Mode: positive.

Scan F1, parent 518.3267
Tall (over 30%): 184.0735 [C5H15NO4P+]	518.3232 [C26H49NO7P+ (precursor)] | Medium (10 to 30%): 125.0007 [C2H6O4P+] | Short (up to 10%): 86.0981	104.1077 [C5H14NO+]	105.1128	133.0679	183.9955	185.0822	186.0828	221.1480	246.9223	275.8513	297.1308	297.9646	322.0338	324.1244	329.8582	336.2627	341.1579	352.8627	385.9071	435.0876	437.1870	443.9656	455.8272	470.2126	478.2184	482.5122	483.0428	489.4821	500.1251	507.5070	509.9951	516.2993	516.4508
Annotation?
Tentative composition C26H49NO7P+. Likely class: Glycerophospholipids. (p = 0.59). RT 3.7 min.

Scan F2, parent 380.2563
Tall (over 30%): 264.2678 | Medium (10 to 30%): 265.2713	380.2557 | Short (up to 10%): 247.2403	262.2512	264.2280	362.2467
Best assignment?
The ion is C18H39NO5P+. RT 3.6 min.

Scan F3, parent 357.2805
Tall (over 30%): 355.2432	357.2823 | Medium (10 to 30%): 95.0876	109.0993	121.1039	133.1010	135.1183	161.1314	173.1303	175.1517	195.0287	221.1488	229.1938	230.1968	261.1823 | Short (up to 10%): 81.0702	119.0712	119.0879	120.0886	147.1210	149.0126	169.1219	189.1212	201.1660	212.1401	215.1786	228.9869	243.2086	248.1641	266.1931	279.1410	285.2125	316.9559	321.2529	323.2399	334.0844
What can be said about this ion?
By mass alone: 133.1010 C10H13+, 81.0702 C6H9+. RT 3.8 min.

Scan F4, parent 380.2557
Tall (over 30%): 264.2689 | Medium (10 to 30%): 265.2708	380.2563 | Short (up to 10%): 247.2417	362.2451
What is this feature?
The ion is C18H39NO5P+. Much of the strong signal is not assigned to this ion. RT 3.6 min.

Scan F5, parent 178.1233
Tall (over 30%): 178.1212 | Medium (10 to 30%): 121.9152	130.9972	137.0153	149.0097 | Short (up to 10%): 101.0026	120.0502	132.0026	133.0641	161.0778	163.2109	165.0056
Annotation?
Tentative composition C11H16NO+. This scan alone may not settle the call. RT 3.7 min.

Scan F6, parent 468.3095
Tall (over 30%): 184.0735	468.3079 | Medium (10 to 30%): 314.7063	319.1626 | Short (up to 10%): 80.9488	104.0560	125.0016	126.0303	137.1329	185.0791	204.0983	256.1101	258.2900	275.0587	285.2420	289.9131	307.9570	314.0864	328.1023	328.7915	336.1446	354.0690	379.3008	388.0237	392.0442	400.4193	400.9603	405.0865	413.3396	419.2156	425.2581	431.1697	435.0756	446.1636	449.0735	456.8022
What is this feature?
Tentative composition C22H47NO7P+. RT 3.7 min.

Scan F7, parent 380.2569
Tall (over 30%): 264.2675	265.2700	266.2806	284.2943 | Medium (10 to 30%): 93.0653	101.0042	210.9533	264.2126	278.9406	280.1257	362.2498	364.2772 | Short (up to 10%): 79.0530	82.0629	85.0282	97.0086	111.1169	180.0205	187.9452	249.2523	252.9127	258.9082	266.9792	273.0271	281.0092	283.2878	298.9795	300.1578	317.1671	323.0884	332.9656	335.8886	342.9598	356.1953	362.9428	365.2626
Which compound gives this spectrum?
The ion is C18H39NO5P+. RT 3.8 min.

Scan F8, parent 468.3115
Tall (over 30%): 184.0736 [C5H15NO4P+]	468.3090 [C22H47NO7P+ (precursor)] | Short (up to 10%): 86.0951 [C5H12N+]	104.1041	125.0003 [C2H6O4P+]	131.0874	133.0697	149.0050	161.0765	170.0228	185.0778	200.8494	209.0240	262.8868	264.9897	278.0790	332.9522	339.0421	339.6916	344.1288	351.0923	355.7456	375.4456	391.0321	396.6806	397.8891	402.0059	410.8879	416.7336	419.7258	435.2122	447.2019	449.2419	450.3003 [C22H45NO6P+]	451.3347	453.3140
What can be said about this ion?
Tentative composition C22H47NO7P+. Likely class: Glycerophospholipids. This scan alone may not settle the call. (p = 0.86). RT 3.7 min.

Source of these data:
Species: Mus musculus
MS platform: maXis
This injection: health: autism spectrum disorder model
Dataset: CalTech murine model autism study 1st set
